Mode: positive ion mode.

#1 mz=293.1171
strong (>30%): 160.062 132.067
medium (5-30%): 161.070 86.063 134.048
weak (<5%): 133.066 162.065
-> Candidate ion formulas, none certain: C14H18ClN4O+, score 0.18; C11H21N2O5S+, score 0.08. RT = 1.1 min

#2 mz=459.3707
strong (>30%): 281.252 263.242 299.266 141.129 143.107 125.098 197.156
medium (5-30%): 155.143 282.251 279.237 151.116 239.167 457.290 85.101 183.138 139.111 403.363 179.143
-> By mass alone: 85.101 C6H13+. RT = 5.0 min

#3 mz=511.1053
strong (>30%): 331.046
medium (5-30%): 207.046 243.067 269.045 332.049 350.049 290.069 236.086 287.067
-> Candidate ion formulas, none certain: C26H23O9S+, score 0.09. RT = 0.5 min

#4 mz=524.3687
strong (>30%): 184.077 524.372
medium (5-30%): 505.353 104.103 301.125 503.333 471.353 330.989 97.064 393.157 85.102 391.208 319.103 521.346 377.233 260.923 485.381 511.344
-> Ion formula C26H55NO7P+; adduct and structure open. A better scan would help confirm this. RT = 4.7 min

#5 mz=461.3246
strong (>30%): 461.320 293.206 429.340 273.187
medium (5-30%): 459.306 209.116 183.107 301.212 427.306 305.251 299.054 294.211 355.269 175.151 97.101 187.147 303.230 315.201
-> By mass alone: 97.101 C7H13+. RT = 5.1 min

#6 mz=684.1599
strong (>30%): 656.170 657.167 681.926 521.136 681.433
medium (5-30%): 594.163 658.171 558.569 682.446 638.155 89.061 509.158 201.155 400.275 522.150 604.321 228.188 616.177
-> Losses from the precursor: CO to 656.170, CH2O2 to 638.155. By mass alone: 89.061 C4H9O2+. RT = 3.9 min

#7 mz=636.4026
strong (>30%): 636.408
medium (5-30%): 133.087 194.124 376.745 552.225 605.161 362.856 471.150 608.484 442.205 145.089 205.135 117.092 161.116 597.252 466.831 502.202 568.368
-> Not annotated. RT = 4.3 min

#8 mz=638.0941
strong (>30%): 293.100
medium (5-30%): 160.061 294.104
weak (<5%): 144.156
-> Candidate ion formulas, none certain: C26H24NO18+, score 0.09. RT = 0.4 min

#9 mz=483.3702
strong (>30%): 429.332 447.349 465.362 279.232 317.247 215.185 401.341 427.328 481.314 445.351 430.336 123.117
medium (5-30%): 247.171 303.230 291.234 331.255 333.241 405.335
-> Losses from the precursor: H2O to 465.362, 2 H2O to 447.349. By mass alone: 123.117 C9H15+. Candidate ion formulas, none certain: C29H47N4O2+, score 0.12. RT = 4.8 min

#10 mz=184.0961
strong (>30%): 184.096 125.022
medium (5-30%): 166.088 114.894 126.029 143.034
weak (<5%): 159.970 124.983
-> Ion formula C7H15NNaO3+; adduct and structure open. (p = 0.96). RT = 0.2 min.
Assigned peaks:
m/z 184.096 C7H15NNaO3+ precursor
m/z 125.022 C4H6NaO3+ (C3H9N lost)
Possible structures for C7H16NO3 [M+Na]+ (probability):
Carnitine, C[N+](C)(C)CC(O)CC(=O)O: 29%
not listed: 71%

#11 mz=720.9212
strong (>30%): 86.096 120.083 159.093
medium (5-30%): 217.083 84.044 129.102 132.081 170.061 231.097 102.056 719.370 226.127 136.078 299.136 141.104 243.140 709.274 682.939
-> By mass alone: 141.104 C7H13N2O+, 102.056 C4H8NO2+, 86.096 C5H12N+. Possible markers: 86.096 (leucine or isoleucine immonium). RT = 3.5 min

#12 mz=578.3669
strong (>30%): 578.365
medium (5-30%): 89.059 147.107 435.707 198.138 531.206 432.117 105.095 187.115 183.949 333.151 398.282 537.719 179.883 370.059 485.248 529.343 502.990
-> By mass alone: 89.059 C4H9O2+. Possible markers: 89.059 (polyethylene glycol unit). RT = 4.1 min

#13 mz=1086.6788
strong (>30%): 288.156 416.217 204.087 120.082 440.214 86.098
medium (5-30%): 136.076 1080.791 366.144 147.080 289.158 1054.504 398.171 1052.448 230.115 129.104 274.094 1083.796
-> By mass alone: 129.104 C6H13N2O+, 86.098 C5H12N+. Possible markers: 86.098 (leucine or isoleucine immonium). RT = 3.6 min

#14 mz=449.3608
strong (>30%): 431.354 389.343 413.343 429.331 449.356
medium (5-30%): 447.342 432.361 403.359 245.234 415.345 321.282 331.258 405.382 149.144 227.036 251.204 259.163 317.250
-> Ion formula probably C28H49O4+. A better scan would help confirm this. (p = 0.82). RT = 4.9 min.
Assigned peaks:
m/z 431.354 C28H47O3+ (H2O lost)
m/z 413.343 C28H45O2+ (2 H2O lost)
m/z 403.359 C27H47O2+ (CH2O2 lost)
m/z 389.343 C26H45O2+ (C2H4O2 lost)
m/z 321.282 C21H37O2+
m/z 317.250 C21H33O2+

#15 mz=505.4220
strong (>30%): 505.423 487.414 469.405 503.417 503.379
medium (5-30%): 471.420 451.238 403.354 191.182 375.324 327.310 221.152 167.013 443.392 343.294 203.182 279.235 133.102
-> Losses from the precursor: H2O to 487.414. RT = 5.6 min

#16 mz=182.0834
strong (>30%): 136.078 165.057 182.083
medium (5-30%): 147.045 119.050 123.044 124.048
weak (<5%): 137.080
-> Ion formula probably C9H12NO3+. A better scan would help confirm this. RT = 0.4 min

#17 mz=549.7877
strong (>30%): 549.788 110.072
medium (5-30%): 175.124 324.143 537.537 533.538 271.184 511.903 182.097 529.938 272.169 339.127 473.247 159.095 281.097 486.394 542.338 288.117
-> Unknown. RT = 2.4 min

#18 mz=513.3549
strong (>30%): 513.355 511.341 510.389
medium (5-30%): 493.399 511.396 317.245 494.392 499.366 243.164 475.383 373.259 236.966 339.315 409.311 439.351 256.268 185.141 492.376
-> Ion formula probably C30H50NaO5+. A better scan would help confirm this. RT = 5.1 min

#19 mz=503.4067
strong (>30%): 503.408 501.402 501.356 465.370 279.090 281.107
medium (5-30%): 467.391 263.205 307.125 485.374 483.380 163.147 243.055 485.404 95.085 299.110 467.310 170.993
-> Ion formula probably C32H55O4+. A better scan would help confirm this. RT = 5.3 min

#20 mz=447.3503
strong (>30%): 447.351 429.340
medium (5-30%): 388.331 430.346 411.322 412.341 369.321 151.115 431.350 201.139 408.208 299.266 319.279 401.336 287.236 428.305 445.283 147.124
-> Ion formula C28H47O4+; adduct and structure open. A better scan would help confirm this. RT = 4.5 min

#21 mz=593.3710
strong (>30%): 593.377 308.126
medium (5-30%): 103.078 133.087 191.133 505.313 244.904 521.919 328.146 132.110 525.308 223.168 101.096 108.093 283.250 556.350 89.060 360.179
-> Losses from the precursor: C5H8 to 525.308. By mass alone: 89.060 C4H9O2+. Possible markers: 89.060 (polyethylene glycol unit). RT = 4.0 min

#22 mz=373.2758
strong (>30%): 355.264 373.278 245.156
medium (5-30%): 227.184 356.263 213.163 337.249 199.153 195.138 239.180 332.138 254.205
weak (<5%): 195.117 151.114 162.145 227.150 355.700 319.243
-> C24H37O3+; most likely C24H36O3 as [M+H]+. No structure assigned. Likely class: Steroids and steroid derivatives. (p = 0.78). RT = 3.7 min.
Assigned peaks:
m/z 373.278 C24H37O3+ precursor
m/z 355.264 C24H35O2+ (H2O lost)
m/z 337.249 C24H33O+ (2 H2O lost)
m/z 319.243 C24H31+ (3 H2O lost)
m/z 245.156 C16H21O2+
m/z 239.180 C18H23+
m/z 213.163 C16H21+
m/z 195.138 C12H19O2+
m/z 195.117 C15H15+

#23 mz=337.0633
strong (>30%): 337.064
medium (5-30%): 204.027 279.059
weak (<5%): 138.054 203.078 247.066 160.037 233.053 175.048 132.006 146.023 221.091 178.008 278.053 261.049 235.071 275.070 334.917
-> Candidate ion formulas, none certain: C12H14N2NaO8+, score 0.22. RT = 0.3 min

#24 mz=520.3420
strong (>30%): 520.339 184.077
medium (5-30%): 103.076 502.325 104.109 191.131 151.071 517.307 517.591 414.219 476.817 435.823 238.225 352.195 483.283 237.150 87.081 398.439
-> A weak lead: LPC 18:2, C26H50NO7P, [M+H]+. (p = 0.58). RT = 4.3 min.
Assigned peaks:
m/z 520.339 C26H51NO7P+ precursor
m/z 502.325 C26H49NO6P+ (H2O lost)
m/z 237.150 C14H21O3+
m/z 184.077 C12H10NO+
m/z 104.109 C5H14NO+
m/z 103.076 C5H11O2+
m/z 87.081 C5H11O+

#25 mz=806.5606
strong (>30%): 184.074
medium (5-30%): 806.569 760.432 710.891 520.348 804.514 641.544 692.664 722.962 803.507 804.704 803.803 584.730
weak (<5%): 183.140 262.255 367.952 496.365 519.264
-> C46H81NO8P+; most likely C46H80NO8P as [M+H]+. No structure assigned. Likely class: Glycerophospholipids. A better scan would help confirm this. (p = 0.81). RT = 4.7 min.
Assigned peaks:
m/z 806.569 C46H81NO8P+ precursor
m/z 262.255 C18H32N+
m/z 183.140 C11H19O2+

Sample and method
Source: Homo sapiens
Instrument: maXis
Preparation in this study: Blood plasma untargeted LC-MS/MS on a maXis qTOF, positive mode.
Run details: clinical group: before antibiotics; material: blood plasma; time: 005 min after dosing; method: LC-MS/MS positive mode maXis; treatment: probe drugs (omeprazole, dextromethorphan, caffeine, midazolam)
Dataset: INN - Drug Metabolism Blood
Keywords: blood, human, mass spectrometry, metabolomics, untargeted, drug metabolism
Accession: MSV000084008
